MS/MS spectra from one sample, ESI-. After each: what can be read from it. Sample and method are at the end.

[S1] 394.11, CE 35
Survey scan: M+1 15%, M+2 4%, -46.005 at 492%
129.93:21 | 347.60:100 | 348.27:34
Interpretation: Tentative composition C17H20N3O6S-. Another ion of the same compound would help confirm this. Retention 10.4 min.

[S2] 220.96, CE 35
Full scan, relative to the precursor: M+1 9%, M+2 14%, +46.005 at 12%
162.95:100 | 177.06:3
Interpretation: Ion formula C8H5Cl2O3-; adduct and structure open. What was isolated is the M+2 isotope of that ion. Retention 10.5 min.

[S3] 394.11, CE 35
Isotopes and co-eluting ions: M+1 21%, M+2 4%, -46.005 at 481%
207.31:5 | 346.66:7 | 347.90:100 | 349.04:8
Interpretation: Tentative composition C17H20N3O6S-. Another ion of the same compound would help confirm this. Retention 10.5 min.

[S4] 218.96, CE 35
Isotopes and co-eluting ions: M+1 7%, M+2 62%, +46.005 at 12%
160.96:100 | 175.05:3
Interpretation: Tentative composition C8H5Cl2O3-. Retention 10.5 min.

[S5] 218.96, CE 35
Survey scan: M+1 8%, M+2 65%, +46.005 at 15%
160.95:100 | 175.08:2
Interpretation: Tentative composition C8H5Cl2O3-. Retention 10.6 min.

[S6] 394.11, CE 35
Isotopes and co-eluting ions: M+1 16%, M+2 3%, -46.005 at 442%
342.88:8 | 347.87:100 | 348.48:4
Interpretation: Tentative composition C17H20N3O6S-. Another ion of the same compound would help confirm this. Retention 10.6 min.

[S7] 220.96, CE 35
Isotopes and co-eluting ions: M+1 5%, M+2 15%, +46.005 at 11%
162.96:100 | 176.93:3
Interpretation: Ion formula C8H5Cl2O3-; adduct and structure open. What was isolated is the M+2 isotope of that ion. Retention 10.6 min.

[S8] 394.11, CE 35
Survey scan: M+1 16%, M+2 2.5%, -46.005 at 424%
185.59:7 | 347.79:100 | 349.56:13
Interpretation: Tentative composition C17H20N3O6S-. Another ion of the same compound would help confirm this. Retention 10.5 min.

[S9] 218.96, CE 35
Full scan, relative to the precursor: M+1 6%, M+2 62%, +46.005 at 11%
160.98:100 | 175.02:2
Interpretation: Tentative composition C8H5Cl2O3-. A better scan would help confirm this. Retention 10.4 min.

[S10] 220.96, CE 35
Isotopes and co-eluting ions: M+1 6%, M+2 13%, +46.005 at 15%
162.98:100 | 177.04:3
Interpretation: Tentative composition C8H5Cl2O3-. What was isolated is the M+2 isotope of that ion. Retention 10.5 min.

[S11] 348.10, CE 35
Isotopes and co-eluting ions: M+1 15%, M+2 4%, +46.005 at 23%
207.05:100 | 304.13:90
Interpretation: [M-H]- of C16H19N3O4S; a weak lead is Ampicillin, CC1(C)SC2C(NC(=O)C(N)c3ccccc3)C(=O)N2C1C(=O)O or something close to it. A better scan would help confirm this. (p = 0.68). Retention 10.5 min.
Possible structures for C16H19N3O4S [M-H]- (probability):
  Ampicillin, CC1(C)SC2C(NC(=O)C(N)c3ccccc3)C(=O)N2C1C(=O)O (0.68)
  Penicillin T, CC1(C)SC2C(NC(=O)Cc3ccc(N)cc3)C(=O)N2C1C(=O)O (0.03)
  not listed (0.29)

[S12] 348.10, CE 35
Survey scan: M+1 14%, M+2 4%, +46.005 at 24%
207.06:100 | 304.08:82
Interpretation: [M-H]- of C16H19N3O4S; a weak lead is Ampicillin, CC1(C)SC2C(NC(=O)C(N)c3ccccc3)C(=O)N2C1C(=O)O or something close to it. A better scan would help confirm this. (p = 0.68). Retention 10.5 min.
Possible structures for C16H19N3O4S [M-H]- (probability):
  Ampicillin, CC1(C)SC2C(NC(=O)C(N)c3ccccc3)C(=O)N2C1C(=O)O (0.68)
  Penicillin T, CC1(C)SC2C(NC(=O)Cc3ccc(N)cc3)C(=O)N2C1C(=O)O (0.03)
  not listed (0.29)

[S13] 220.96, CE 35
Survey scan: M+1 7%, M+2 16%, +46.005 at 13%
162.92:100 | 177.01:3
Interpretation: Tentative composition C8H5Cl2O3-. What was isolated is the M+2 isotope of that ion. Retention 10.5 min.

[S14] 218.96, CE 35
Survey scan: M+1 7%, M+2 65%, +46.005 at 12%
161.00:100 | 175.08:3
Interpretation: Ion formula C8H5Cl2O3-; adduct and structure open. A better scan would help confirm this. Retention 10.6 min.

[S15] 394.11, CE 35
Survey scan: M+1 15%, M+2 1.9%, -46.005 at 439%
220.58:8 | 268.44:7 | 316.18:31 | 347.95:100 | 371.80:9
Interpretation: Tentative composition C17H20N3O6S-. Another ion of the same compound would help confirm this. Retention 10.5 min.

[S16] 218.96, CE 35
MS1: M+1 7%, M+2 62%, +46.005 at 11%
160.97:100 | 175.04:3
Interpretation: Tentative composition C8H5Cl2O3-. Retention 10.5 min.

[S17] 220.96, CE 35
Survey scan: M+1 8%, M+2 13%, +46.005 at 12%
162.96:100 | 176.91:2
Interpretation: Ion formula C8H5Cl2O3-; adduct and structure open. What was isolated is the M+2 isotope of that ion. Retention 10.6 min.

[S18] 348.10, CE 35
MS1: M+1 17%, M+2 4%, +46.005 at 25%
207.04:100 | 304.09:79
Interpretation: [M-H]- of C16H19N3O4S; a weak lead is Ampicillin, CC1(C)SC2C(NC(=O)C(N)c3ccccc3)C(=O)N2C1C(=O)O or something close to it. A better scan would help confirm this. (p = 0.56). Retention 10.6 min.
Possible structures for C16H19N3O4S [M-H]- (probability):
  Ampicillin, CC1(C)SC2C(NC(=O)C(N)c3ccccc3)C(=O)N2C1C(=O)O (0.56)
  CC1(C)SC2CN(NC(=O)Cc3ccccc3)C(=O)N2C1C(=O)O (0.06)
  Penicillin T, CC1(C)SC2C(NC(=O)Cc3ccc(N)cc3)C(=O)N2C1C(=O)O (0.06)
  cephradine, CC1=C(C(=O)O)N2C(=O)C(NC(=O)C(N)C3=CCC=CC3)C2SC1 (0.04)
  not listed (0.28)

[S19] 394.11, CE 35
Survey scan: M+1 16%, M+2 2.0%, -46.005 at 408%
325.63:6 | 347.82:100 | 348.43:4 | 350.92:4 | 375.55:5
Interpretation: Tentative composition C17H20N3O6S-. Another ion of the same compound would help confirm this. Retention 10.6 min.

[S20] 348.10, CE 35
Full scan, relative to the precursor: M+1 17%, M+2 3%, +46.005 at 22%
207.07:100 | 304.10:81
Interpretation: Tentative composition C16H18N3O4S-. A better scan would help confirm this. Retention 10.6 min.

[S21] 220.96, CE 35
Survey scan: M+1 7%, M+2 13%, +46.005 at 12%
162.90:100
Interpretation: Ion formula C8H5Cl2O3-; adduct and structure open. What was isolated is the M+2 isotope of that ion. Retention 10.5 min.

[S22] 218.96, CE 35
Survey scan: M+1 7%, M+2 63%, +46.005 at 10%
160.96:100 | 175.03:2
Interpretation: Tentative composition C8H5Cl2O3-. Retention 10.6 min.

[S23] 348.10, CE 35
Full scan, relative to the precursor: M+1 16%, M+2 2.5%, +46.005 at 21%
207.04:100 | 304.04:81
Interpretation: [M-H]- of C16H19N3O4S; a weak lead is Ampicillin, CC1(C)SC2C(NC(=O)C(N)c3ccccc3)C(=O)N2C1C(=O)O or something close to it. A better scan would help confirm this. (p = 0.68). Retention 10.7 min.
Possible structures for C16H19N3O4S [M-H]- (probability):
  Ampicillin, CC1(C)SC2C(NC(=O)C(N)c3ccccc3)C(=O)N2C1C(=O)O (0.68)
  Penicillin T, CC1(C)SC2C(NC(=O)Cc3ccc(N)cc3)C(=O)N2C1C(=O)O (0.03)
  not listed (0.29)

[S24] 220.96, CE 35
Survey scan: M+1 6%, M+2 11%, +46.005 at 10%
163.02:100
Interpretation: Tentative composition C8H5Cl2O3-. What was isolated is the M+2 isotope of that ion. Retention 10.7 min.

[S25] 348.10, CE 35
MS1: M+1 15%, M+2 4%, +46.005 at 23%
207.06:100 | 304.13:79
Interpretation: [M-H]- of C16H19N3O4S; a weak lead is Ampicillin, CC1(C)SC2C(NC(=O)C(N)c3ccccc3)C(=O)N2C1C(=O)O or something close to it. Retention 10.6 min.

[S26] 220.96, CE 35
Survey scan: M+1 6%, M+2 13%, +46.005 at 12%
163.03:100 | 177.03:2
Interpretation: Tentative composition C8H5Cl2O3-. What was isolated is the M+2 isotope of that ion. Retention 10.6 min.

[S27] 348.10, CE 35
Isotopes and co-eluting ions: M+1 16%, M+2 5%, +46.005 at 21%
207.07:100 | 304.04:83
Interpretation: [M-H]- of C16H19N3O4S; a weak lead is Ampicillin, CC1(C)SC2C(NC(=O)C(N)c3ccccc3)C(=O)N2C1C(=O)O or something close to it. A better scan would help confirm this. (p = 0.68). Retention 10.4 min.
Possible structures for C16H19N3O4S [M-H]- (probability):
  Ampicillin, CC1(C)SC2C(NC(=O)C(N)c3ccccc3)C(=O)N2C1C(=O)O (0.68)
  Penicillin T, CC1(C)SC2C(NC(=O)Cc3ccc(N)cc3)C(=O)N2C1C(=O)O (0.03)
  not listed (0.29)

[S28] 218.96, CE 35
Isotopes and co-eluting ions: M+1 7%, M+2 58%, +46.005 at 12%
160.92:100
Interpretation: Tentative composition C8H5Cl2O3-. A better scan would help confirm this. Retention 10.5 min.

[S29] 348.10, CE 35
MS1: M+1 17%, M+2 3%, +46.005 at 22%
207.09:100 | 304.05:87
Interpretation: [M-H]- of C16H19N3O4S; a weak lead is Ampicillin, CC1(C)SC2C(NC(=O)C(N)c3ccccc3)C(=O)N2C1C(=O)O or something close to it. A better scan would help confirm this. (p = 0.68). Retention 10.5 min.
Possible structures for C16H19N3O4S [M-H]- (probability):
  Ampicillin, CC1(C)SC2C(NC(=O)C(N)c3ccccc3)C(=O)N2C1C(=O)O (0.68)
  Penicillin T, CC1(C)SC2C(NC(=O)Cc3ccc(N)cc3)C(=O)N2C1C(=O)O (0.03)
  not listed (0.29)

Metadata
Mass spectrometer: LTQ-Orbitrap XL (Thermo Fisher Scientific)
Sample: blank or medium control
Data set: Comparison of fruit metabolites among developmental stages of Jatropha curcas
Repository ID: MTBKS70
